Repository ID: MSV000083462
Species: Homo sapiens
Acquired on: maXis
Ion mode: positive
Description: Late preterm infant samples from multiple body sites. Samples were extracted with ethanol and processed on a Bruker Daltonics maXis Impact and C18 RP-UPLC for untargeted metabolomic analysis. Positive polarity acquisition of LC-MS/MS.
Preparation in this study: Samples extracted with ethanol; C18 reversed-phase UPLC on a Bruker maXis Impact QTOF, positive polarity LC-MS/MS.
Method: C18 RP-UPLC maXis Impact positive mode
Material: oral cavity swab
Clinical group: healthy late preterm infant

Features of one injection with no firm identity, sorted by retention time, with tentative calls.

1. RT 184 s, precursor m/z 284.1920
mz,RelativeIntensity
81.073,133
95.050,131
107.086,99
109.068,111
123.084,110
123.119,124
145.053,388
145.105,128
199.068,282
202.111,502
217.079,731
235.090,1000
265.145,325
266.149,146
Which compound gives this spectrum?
By mass alone: 123.119 C9H15+, 107.086 C8H11+. No confident formula. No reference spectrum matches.

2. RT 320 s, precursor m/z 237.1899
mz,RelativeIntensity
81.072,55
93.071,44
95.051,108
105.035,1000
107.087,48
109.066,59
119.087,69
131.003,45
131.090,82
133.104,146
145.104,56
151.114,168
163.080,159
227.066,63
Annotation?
No confident formula. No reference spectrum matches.

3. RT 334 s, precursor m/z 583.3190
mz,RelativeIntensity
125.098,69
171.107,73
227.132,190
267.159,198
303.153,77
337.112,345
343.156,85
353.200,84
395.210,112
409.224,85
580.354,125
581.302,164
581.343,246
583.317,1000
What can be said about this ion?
No confident formula. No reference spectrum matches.

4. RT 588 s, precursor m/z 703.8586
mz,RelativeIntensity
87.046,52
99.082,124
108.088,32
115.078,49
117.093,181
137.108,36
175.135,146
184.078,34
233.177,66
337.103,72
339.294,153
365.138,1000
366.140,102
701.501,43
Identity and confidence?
By mass alone: 117.093 C6H13O2+, 87.046 C4H7O2+. No confident formula. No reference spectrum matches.
